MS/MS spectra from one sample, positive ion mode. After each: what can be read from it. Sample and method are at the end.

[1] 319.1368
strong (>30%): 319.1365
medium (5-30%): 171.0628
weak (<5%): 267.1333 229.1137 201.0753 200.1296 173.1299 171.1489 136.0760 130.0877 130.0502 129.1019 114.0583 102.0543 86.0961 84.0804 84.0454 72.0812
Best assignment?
Fragments with one fitting formula: 130.0877 C6H12NO2+, 130.0502 C5H8NO3+, 86.0961 C5H12N+, 84.0454 C4H6NO+, 72.0812 C4H10N+. Elutes at 27 s.

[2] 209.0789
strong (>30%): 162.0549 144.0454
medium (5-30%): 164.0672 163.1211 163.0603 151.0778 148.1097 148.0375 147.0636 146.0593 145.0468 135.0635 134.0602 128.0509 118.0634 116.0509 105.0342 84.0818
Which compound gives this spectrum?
Unassigned. Elutes at 42 s.

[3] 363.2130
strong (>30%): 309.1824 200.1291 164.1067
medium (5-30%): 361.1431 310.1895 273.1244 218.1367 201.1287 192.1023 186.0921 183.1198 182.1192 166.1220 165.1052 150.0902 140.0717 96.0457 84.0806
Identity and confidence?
Ion formula probably C16H31N2O7+. Elutes at 59 s.
Structure candidates for C16H30N2O7 [M+H]+, most likely first: 0.17 CC(C)C(NC(=O)C(NCC1(O)OCCC(O)C1O)C(C)C)C(=O)O (in silico); 0.83 none of these

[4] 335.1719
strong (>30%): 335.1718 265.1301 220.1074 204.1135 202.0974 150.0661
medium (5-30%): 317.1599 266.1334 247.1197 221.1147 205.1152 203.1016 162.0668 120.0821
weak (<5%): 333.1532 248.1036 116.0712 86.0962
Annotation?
Tentative formulas, best first: C16H23N4O4+ (80% of fragment height). If right, neutral C16H22N4O4, [M+H]+. If C16H23N4O4+: peaks explained: 265.1301 C12H17N4O3+, 204.1135 C11H14N3O+, 202.0974 C11H12N3O+. Elutes at 181 s.

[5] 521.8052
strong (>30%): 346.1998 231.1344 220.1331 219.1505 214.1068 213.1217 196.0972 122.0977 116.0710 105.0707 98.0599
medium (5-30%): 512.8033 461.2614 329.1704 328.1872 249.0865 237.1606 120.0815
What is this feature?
Fragments with one fitting formula: 122.0977 C8H12N+, 120.0815 C8H10N+, 116.0710 C5H10NO2+, 105.0707 C8H9+. Elutes at 193 s.

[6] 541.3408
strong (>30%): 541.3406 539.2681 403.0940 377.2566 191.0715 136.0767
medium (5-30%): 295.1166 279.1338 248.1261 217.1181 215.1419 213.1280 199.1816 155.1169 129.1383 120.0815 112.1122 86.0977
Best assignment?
Fragments with one fitting formula: 136.0767 C8H10NO+, 129.1383 C7H17N2+, 120.0815 C8H10N+, 112.1122 C7H14N+, 86.0977 C5H12N+. Elutes at 203 s.

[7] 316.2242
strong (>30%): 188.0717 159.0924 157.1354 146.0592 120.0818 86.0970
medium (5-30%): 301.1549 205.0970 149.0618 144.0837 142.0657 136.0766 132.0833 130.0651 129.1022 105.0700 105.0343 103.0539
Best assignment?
Ion formula probably C15H30N3O4+. Elutes at 215 s.

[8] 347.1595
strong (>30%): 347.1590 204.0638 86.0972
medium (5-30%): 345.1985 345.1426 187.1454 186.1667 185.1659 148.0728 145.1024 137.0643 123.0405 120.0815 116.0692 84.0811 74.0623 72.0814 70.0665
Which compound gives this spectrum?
Fragments with one fitting formula: 145.1024 C11H13+, 86.0972 C5H12N+, 84.0811 C5H10N+, 72.0814 C4H10N+, 70.0665 C4H8N+. Elutes at 219 s.

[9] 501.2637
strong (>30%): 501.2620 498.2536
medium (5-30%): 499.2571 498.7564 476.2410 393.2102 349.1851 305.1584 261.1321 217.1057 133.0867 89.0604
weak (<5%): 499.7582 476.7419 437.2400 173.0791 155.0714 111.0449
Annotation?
Fragments with one fitting formula: 155.0714 C8H11O3+, 111.0449 C6H7O2+, 89.0604 C4H9O2+. Elutes at 246 s.

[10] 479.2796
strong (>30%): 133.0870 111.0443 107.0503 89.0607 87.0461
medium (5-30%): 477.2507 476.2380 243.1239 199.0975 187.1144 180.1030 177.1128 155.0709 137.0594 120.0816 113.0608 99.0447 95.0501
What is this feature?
Fragments with one fitting formula: 133.0870 C6H13O3+, 120.0816 C8H10N+, 113.0608 C6H9O2+, 107.0503 C7H7O+, 89.0607 C4H9O2+. Elutes at 246 s.

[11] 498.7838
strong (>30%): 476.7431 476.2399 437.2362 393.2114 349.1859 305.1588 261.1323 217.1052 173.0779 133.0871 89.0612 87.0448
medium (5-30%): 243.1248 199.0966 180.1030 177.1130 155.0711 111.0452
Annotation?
Fragments with one fitting formula: 133.0871 C6H13O3+, 111.0452 C6H7O2+, 89.0612 C4H9O2+, 87.0448 C4H7O2+. Elutes at 246 s.

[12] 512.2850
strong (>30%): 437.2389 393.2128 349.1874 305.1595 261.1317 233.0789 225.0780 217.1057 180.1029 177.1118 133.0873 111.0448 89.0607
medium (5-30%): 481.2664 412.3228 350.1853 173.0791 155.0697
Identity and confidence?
Fragments with one fitting formula: 133.0873 C6H13O3+, 89.0607 C4H9O2+. Elutes at 250 s.

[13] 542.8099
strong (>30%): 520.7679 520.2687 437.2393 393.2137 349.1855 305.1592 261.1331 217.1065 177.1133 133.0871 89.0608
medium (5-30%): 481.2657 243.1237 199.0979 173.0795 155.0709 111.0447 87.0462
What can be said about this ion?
Fragments with one fitting formula: 133.0871 C6H13O3+, 89.0608 C4H9O2+. Elutes at 252 s.

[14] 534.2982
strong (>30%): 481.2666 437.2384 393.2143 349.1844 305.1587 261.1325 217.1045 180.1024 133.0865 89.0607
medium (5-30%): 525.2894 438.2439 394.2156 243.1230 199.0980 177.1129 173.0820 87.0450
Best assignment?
Fragments with one fitting formula: 89.0607 C4H9O2+, 87.0450 C4H7O2+. Elutes at 253 s.

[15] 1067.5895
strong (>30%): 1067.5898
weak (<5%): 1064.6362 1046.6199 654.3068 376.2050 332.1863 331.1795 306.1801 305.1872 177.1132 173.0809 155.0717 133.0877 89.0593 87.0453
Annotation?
Fragments with one fitting formula: 155.0717 C8H11O3+, 89.0593 C4H9O2+, 87.0453 C4H7O2+. Elutes at 253 s.

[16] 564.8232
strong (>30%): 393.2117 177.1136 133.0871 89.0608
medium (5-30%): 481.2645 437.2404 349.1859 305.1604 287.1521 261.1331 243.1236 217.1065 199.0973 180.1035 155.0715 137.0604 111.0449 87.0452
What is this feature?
Fragments with one fitting formula: 155.0715 C8H11O3+, 133.0871 C6H13O3+, 111.0449 C6H7O2+, 89.0608 C4H9O2+, 87.0452 C4H7O2+. Elutes at 256 s.

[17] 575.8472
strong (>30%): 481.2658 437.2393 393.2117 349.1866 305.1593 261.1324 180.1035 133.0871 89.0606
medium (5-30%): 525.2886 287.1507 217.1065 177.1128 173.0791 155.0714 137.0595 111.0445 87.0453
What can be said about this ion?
Fragments with one fitting formula: 155.0714 C8H11O3+, 133.0871 C6H13O3+, 89.0606 C4H9O2+, 87.0453 C4H7O2+. Elutes at 258 s.

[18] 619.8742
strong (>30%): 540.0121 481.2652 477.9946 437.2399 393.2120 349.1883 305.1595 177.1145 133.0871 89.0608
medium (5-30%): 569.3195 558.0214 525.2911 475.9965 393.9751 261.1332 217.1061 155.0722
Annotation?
Fragments with one fitting formula: 133.0871 C6H13O3+, 89.0608 C4H9O2+. Elutes at 263 s.

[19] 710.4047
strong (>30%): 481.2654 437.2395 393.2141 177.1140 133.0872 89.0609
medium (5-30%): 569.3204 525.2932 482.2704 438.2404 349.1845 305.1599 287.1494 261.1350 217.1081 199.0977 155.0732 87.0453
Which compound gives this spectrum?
Fragments with one fitting formula: 133.0872 C6H13O3+, 89.0609 C4H9O2+, 87.0453 C4H7O2+. Elutes at 270 s.

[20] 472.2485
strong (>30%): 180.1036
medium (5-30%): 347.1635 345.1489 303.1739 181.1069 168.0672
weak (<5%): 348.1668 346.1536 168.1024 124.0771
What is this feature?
Tentative formulas, best first: C22H38N3O6S+ (93% of fragment height). Elutes at 276 s.

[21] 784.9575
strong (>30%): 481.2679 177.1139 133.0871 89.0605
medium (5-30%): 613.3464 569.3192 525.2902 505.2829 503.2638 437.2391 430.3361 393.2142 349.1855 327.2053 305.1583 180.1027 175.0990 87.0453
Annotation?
Fragments with one fitting formula: 133.0871 C6H13O3+, 89.0605 C4H9O2+, 87.0453 C4H7O2+. Elutes at 277 s.

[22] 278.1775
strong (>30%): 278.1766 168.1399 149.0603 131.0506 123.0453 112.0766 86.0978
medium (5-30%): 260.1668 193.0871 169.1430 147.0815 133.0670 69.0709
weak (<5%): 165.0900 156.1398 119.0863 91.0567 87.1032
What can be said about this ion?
[M+H]+ of C16H23NO3, probably O=C(CCCCc1ccc(O)c(O)c1)N1CCCCC1. Class: Piperidines. Elutes at 289 s.
Structure candidates for C16H23NO3 [M+H]+, most likely first: 0.75 O=C(CCCCc1ccc(O)c(O)c1)N1CCCCC1; 0.25 none of these

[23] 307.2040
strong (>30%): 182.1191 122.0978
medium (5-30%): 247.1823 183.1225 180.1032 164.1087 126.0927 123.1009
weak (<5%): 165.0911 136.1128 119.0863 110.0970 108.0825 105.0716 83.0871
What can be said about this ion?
Neutral losses: C2H4O2 to 247.1823. Fragments with one fitting formula: 164.1087 C10H14NO+, 126.0927 C7H12NO+, 122.0978 C8H12N+. Elutes at 291 s.

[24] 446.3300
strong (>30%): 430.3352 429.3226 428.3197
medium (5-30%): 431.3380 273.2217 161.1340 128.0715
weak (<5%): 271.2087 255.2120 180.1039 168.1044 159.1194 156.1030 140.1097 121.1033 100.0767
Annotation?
Main product ions: 428.3197 C27H42NO3+, 273.2217 C19H29O+, 161.1340 C12H17+, 128.0715 C6H10NO2+. Composition C27H44NO4+; not identified further. Elutes at 292 s.

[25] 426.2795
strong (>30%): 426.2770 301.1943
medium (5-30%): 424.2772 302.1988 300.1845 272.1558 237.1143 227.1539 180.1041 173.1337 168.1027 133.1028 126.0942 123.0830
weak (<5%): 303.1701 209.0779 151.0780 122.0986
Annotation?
Fragments with one fitting formula: 173.1337 C13H17+, 133.1028 C10H13+. Elutes at 296 s.

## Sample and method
Sample origin: Homo sapiens
Acquired on: maXis
Preparation in this study: Dry fecal swabs extracted with 90% ethanol, resuspended in 50% methanol; internal standards sulfonamides; C18 reverse-phase UHPLC, Bruker maXis Impact HD, positive ESI.
Run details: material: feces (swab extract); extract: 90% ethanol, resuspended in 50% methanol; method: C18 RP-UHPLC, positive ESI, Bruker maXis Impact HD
Project: feeding study
MassIVE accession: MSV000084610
